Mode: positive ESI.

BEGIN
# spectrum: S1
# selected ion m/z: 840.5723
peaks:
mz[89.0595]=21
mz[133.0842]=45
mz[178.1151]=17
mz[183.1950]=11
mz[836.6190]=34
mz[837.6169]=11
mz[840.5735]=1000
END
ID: Tentative composition C46H83NO10P+. A better scan would help confirm this. Retention 7.5 min.

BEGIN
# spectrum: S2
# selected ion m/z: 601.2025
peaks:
mz[105.0321]=13
mz[133.0849]=18 [C6H13O3+]
mz[149.0585]=14 [C9H9O2+]
mz[163.0734]=13 [C8H12NaO2+]
mz[233.0772]=290 [C11H14NaO4+]
mz[234.0805]=34
mz[261.1079]=10
mz[262.1112]=9
mz[365.1335]=11
mz[381.0925]=285 [C19H18NaO7+]
mz[382.0948]=77
mz[383.0952]=11
mz[409.1302]=11
mz[479.1653]=92 [C25H28NaO8+ (loss of C7H6O2)]
mz[480.1687]=28
mz[601.2021]=1000 [C32H34NaO10+ precursor]
END
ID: Tentative composition C32H34NaO10+. A better scan would help confirm this. (p = 0.80). Retention 7.5 min.

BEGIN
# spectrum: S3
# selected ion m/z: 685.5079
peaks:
mz[85.0996]=114
mz[89.0591]=290 [C4H9O2+]
mz[100.0540]=70
mz[111.1207]=57
mz[113.1320]=220 [C8H17+]
mz[117.0882]=161
mz[133.0860]=1000 [C6H13O3+]
mz[141.1620]=82
mz[175.0983]=125
mz[177.1165]=346
mz[178.1152]=207
mz[184.0730]=86
mz[219.1278]=87
mz[221.1383]=147 [C10H21O5+]
mz[243.1509]=68
mz[297.1253]=59
mz[315.2981]=57
mz[337.1025]=85
mz[355.2664]=62
mz[369.1821]=65
mz[375.2531]=65 [C23H35O4+]
mz[385.1754]=181
mz[386.1840]=105
mz[428.7757]=59
mz[470.3177]=68
mz[495.3450]=59
mz[503.2995]=84
mz[508.8512]=63
mz[515.1761]=58
mz[544.9489]=57
mz[619.4473]=89
mz[637.4174]=62
mz[682.4430]=61
mz[682.4706]=68
mz[683.4351]=82
mz[685.5131]=118 [C35H73O12+ precursor]
END
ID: Tentative composition C35H73O12+. (p = 0.65). Retention 7.6 min.
Ranked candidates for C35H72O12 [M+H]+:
- CCCCCCCCCCCCCOCCOCCOCCOCCOCCOCCOCCOCCOCCOCCOCCO (13%)
- not listed (87%)

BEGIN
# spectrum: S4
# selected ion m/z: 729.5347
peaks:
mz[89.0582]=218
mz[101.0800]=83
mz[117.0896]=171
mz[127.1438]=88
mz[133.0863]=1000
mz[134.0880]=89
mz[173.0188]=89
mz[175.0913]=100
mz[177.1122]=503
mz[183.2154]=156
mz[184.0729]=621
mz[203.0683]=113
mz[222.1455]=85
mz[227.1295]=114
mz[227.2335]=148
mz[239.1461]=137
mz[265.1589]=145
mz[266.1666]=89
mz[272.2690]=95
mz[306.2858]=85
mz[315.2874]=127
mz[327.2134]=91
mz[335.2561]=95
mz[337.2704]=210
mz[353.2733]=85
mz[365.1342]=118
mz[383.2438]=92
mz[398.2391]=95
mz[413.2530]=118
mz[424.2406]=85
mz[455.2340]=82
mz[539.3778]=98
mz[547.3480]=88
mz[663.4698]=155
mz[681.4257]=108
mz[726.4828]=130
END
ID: By mass alone: 133.0863 C6H13O3+. Possible markers: 133.0863 (polyethylene glycol unit). Retention 7.7 min.

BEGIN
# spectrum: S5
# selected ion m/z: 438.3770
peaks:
mz[85.1020]=143
mz[87.0455]=54
mz[89.0591]=537
mz[90.0620]=92
mz[97.0921]=49
mz[108.0744]=61
mz[113.1305]=62
mz[121.0630]=54
mz[127.1483]=73 [C9H19+]
mz[133.0852]=1000
mz[134.1074]=52
mz[138.9785]=69
mz[161.1290]=53
mz[177.1118]=388
mz[195.1208]=130
mz[196.1209]=48
mz[225.0639]=50
mz[239.1485]=842 [C10H23O6+ (loss of C13H29N)]
mz[240.1527]=58
mz[260.2498]=48
mz[266.1569]=51
mz[287.1089]=49
mz[309.1959]=58
mz[337.1573]=51
mz[339.2269]=67
mz[340.3247]=74
mz[343.2010]=50
mz[357.2528]=61
mz[365.1385]=48
mz[379.1596]=65
mz[410.2965]=49
mz[416.1858]=46
mz[417.2128]=69
mz[421.3601]=113
mz[422.3578]=64
mz[433.1855]=51
END
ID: Tentative composition C23H52NO6+. Likely class: Organooxygen compounds. (p = 0.69). Retention 7.7 min.
Ranked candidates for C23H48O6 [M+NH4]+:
- 2-[2-[2-[2-(2-tridecoxyethoxy)ethoxy]ethoxy]ethoxy]ethanol, CCCCCCCCCCCCCOCCOCCOCCOCCOCCO (38%)
- CCCCCCCCCC(CCC)OCCOCCOCCOCCOCCO (3%)
- not listed (59%)

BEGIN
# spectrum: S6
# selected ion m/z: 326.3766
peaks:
mz[184.2032]=109
mz[186.2208]=750 [C12H28N+ (loss of C10H20)]
mz[187.2221]=119
mz[326.3771]=1000 [C22H48N+ precursor]
END
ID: [M]+ of C22H48N; a weak lead is Didecyl-dimethylammonium, CCCCCCCCCC[N+](C)(C)CCCCCCCCCC or something close to it. Likely class: Organonitrogen compounds. A better scan would help confirm this. (p = 0.52). Retention 7.7 min.
Ranked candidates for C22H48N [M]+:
- Didecyl-dimethylammonium, CCCCCCCCCC[N+](C)(C)CCCCCCCCCC (52%)
- not listed (48%)

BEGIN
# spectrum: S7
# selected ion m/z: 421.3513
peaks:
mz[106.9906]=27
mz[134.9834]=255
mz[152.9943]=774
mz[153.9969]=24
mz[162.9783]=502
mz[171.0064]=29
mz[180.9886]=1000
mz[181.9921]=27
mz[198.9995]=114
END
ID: Tentative composition C23H49O6+. This ion alone may not settle the call. Much of the strong signal is not assigned to this ion. Retention 7.8 min.

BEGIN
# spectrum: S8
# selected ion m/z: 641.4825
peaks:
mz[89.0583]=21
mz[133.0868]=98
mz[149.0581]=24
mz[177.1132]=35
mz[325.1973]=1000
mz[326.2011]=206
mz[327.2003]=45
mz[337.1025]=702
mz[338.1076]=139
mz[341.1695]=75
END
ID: Composition C33H69O11+; not identified further. A better scan would help confirm this. Retention 7.8 min.

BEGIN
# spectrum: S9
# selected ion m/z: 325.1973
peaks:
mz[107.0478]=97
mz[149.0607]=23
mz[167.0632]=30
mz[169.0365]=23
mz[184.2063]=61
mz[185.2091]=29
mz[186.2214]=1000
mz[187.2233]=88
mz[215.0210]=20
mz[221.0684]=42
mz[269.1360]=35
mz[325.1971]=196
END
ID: Composition C16H30NaO5+; not identified further. This ion alone may not settle the call. Much of the strong signal is not assigned to this ion. Retention 7.8 min.

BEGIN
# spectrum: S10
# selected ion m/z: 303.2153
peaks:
mz[89.0229]=1000 [C3H5O3+]
mz[99.0067]=311 [C4H3O3+]
mz[99.0440]=45 [C5H7O2+]
mz[103.9101]=78
mz[105.0671]=45
mz[110.1061]=42
mz[117.0198]=136
mz[141.0674]=54
mz[145.0559]=43
mz[145.0857]=49 [C7H13O3+ (loss of C9H18O2)]
mz[146.0844]=71
mz[149.0204]=55
mz[152.0632]=38
mz[173.0712]=63
mz[174.9456]=37
mz[181.0369]=39
mz[192.1129]=60
mz[207.0501]=37
mz[210.9648]=47
mz[286.7840]=59
END
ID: Tentative composition C16H31O5+. This ion alone may not settle the call. (p = 0.74). Retention 7.8 min.

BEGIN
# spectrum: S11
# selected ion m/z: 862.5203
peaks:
mz[180.9894]=112 [C4H6O6P+]
mz[198.9996]=37
mz[237.0516]=142 [C8H14O6P+]
mz[293.1142]=123 [C12H22O6P+]
mz[311.1237]=81 [C12H24O7P+]
mz[349.1759]=81 [C16H30O6P+]
mz[367.1877]=131
mz[368.1913]=25
mz[389.1680]=26
mz[423.2487]=521 [C20H40O7P+]
mz[424.2530]=135
mz[425.2560]=28
mz[445.2310]=1000 [C21H35NO9+•]
mz[446.2330]=27
END
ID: Tentative composition C40H82NO14P2+. This ion alone may not settle the call. (p = 0.60). Retention 7.8 min.

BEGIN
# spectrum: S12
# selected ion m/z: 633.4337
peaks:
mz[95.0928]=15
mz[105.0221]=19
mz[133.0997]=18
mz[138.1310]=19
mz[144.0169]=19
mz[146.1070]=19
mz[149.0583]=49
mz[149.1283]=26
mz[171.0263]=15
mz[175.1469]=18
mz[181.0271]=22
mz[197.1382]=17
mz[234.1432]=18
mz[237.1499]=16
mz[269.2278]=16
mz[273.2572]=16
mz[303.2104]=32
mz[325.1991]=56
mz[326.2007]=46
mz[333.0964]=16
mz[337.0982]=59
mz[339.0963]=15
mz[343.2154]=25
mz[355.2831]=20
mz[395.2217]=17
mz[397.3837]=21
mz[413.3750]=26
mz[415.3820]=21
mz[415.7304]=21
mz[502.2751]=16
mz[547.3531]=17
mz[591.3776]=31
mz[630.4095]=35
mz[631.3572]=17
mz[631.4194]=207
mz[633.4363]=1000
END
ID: By mass alone: 149.1283 C6H17N2O2+. Retention 7.8 min.

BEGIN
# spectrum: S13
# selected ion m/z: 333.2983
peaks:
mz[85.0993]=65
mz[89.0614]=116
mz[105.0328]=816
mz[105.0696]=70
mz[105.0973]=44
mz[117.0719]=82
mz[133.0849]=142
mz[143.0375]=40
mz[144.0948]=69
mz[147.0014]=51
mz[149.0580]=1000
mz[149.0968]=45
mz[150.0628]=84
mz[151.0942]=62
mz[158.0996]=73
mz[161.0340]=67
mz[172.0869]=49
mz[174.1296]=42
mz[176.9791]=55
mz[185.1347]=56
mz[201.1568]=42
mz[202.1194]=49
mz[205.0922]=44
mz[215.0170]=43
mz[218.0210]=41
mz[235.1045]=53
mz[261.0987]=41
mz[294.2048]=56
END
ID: Tentative composition C19H41O4+. A better scan would help confirm this. Much of the strong signal is not assigned to this ion. Retention 7.8 min.

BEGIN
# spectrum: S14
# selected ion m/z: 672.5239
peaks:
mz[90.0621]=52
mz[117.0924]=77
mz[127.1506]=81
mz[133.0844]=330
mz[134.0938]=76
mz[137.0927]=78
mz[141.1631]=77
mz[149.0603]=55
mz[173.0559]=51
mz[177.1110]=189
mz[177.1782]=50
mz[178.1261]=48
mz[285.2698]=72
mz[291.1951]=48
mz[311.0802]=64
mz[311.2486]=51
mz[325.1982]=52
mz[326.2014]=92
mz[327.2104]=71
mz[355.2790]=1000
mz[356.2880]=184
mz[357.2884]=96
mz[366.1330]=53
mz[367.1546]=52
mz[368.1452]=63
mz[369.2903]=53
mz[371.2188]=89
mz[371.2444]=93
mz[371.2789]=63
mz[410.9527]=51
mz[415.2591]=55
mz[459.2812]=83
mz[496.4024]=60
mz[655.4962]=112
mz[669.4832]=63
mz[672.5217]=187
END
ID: Tentative composition C34H74NO11+. A better scan would help confirm this. Much of the strong signal is not assigned to this ion. Retention 7.8 min.

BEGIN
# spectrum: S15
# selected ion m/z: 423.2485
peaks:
mz[134.9832]=192 [C3H4O4P+]
mz[152.9944]=754 [C3H6O5P+]
mz[153.9972]=47
mz[162.9781]=459 [C4H4O5P+]
mz[171.0052]=26
mz[180.9889]=1000 [C4H6O6P+]
mz[181.9938]=42
mz[198.9987]=105 [C4H8O7P+]
mz[237.0522]=25
END
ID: [M+H]+ of C20H39O7P; a weak lead is dibutyl 2-dibutoxyphosphorylbutanedioate, CCCCOC(=O)CC(C(=O)OCCCC)P(=O)(OCCCC)OCCCC or something close to it. Likely class: Organic phosphonic acids and derivatives. (p = 0.52). Retention 7.9 min.
Ranked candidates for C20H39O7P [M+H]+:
- dibutyl 2-dibutoxyphosphorylbutanedioate, CCCCOC(=O)CC(C(=O)OCCCC)P(=O)(OCCCC)OCCCC (47%)
- not listed (53%)

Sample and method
Organism: Homo sapiens
Instrument: maXis
Study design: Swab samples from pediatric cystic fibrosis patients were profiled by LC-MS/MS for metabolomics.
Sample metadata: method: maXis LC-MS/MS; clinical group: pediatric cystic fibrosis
Dataset: Pediatric CF samples
